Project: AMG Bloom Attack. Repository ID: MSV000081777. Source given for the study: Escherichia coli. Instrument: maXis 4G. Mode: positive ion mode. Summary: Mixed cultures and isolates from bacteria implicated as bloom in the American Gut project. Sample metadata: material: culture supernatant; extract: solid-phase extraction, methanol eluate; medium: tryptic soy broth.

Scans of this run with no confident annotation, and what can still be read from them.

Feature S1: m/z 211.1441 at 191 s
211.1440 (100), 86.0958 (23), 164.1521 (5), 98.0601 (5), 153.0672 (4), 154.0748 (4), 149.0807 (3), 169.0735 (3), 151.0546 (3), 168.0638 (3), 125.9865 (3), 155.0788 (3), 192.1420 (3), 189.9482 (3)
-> Ion C11H19N2O2+, likely [M+H]+ of C11H18N2O2; structure open. Likely class: Carboxylic acids and derivatives.
Ranked candidates for C11H18N2O2 [M+H]+: 15% Cyclo(proline-leucine), CC(C)CC1NC(=O)C2CCCN2C1=O | 85% not listed

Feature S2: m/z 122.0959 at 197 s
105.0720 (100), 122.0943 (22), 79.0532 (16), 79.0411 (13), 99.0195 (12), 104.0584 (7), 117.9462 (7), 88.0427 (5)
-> Ion C8H12N+, likely [M+H]+ of C8H11N; structure open.

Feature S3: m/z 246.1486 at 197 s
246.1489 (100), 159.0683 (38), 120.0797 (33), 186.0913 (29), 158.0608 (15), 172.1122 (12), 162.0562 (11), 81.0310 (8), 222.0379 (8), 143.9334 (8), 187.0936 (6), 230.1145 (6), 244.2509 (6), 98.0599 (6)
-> Best ion formula, uncertain: C15H20NO2+.

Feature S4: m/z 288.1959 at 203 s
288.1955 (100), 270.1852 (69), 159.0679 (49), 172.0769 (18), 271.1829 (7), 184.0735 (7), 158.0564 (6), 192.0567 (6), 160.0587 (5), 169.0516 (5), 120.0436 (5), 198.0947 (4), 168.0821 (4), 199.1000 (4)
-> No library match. Formula candidates: C18H26NO2+ (score 0.95, explains 44%). If right, neutral C18H25NO2, [M+H]+. Mass differences fit H2O to 270.1852.

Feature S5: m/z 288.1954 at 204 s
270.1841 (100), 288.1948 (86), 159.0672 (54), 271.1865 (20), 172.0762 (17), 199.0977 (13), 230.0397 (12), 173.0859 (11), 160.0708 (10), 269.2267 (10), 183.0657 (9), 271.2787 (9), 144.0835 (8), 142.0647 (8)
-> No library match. Formula candidates: C18H26NO2+ (score 0.86, explains 38%). If right, neutral C18H25NO2, [M+H]+. Mass differences fit H2O to 270.1841.

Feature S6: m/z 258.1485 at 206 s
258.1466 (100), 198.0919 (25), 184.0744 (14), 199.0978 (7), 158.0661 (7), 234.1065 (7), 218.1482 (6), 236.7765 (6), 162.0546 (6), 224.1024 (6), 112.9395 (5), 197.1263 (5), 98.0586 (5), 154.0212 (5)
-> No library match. Formula candidates: C16H20NO2+ (score 0.88, explains 49%). If right, neutral C16H19NO2, [M+H]+.

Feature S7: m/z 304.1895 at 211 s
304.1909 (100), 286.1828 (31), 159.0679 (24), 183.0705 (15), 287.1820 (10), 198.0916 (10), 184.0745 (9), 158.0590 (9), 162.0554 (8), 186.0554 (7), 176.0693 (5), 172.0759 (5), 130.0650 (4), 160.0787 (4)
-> Best ion formula, uncertain: C18H26NO3+.

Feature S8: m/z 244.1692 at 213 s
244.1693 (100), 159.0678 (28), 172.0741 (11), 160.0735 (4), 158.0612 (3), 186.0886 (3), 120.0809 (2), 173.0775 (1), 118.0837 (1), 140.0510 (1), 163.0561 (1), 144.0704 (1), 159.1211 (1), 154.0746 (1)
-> Ion C16H22NO+, likely [M+H]+ of C16H21NO; structure open. A better scan would help confirm this.
Ranked candidates for C16H21NO [M+H]+: 16% HHQ, CCCCCCCc1cc(=O)c2ccccc2[nH]1 | 5% 2-(5-methylhexyl)-1H-quinolin-4-one, CC(C)CCCCc1cc(=O)c2ccccc2[nH]1 | 79% not listed

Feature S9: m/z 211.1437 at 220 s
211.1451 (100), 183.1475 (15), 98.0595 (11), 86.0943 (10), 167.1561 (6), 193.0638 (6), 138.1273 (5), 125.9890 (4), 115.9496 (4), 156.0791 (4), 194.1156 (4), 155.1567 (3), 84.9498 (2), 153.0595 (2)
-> The ion is C11H19N2O2+.

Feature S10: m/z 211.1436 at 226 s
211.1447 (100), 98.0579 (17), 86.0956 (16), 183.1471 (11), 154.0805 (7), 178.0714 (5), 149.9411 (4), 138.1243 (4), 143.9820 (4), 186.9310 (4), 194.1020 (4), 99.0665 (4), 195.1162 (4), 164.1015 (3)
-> Ion C11H19N2O2+, likely [M+H]+ of C11H18N2O2; structure open.

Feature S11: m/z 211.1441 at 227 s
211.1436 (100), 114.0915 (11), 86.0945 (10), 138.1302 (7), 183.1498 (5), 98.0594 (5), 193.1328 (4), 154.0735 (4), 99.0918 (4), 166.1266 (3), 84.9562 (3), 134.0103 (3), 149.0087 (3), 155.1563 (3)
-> [M+H]+ of C11H18N2O2; a weak lead is Cyclo(proline-leucine), CC(C)CC1NC(=O)C2CCCN2C1=O or something close to it.

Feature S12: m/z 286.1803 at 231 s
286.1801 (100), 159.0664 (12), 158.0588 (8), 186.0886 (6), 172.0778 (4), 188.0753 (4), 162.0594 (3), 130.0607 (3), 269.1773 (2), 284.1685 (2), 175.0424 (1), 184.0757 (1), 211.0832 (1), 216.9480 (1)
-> Ion C18H24NO2+, likely [M+H]+ of C18H23NO2; structure open.

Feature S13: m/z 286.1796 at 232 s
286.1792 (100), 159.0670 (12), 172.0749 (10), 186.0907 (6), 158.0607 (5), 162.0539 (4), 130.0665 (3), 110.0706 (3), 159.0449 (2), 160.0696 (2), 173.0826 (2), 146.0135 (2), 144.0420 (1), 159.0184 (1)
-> Ion C18H24NO2+, likely [M+H]+ of C18H23NO2; structure open. Likely class: Quinolines and derivatives.
Ranked candidates for C18H23NO2 [M+H]+: 12% CC(=O)CCCCCCCc1cc(=O)c2ccccc2[nH]1 | 5% C=CCCCCCCCc1cc(=O)c2ccccc2n1O (in silico) | 4% CCCCCC=CCc1c(C)c(O)c2ccccc2[n+]1[O-] | 79% not listed

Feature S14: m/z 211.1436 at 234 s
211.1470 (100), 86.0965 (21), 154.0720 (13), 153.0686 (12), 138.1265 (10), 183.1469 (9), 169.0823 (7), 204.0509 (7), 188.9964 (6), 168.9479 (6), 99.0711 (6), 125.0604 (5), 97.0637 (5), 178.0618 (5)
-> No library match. No formula scored well. Mass differences fit CO to 183.1469. By mass alone: 86.0965 C5H12N+. Possible markers: 86.0965 (leucine or isoleucine immonium).

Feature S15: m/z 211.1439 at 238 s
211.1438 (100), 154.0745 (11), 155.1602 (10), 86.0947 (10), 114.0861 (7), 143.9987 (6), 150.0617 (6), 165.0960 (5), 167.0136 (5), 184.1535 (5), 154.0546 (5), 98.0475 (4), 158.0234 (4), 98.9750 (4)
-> The ion is C11H19N2O2+. A better scan would help confirm this.
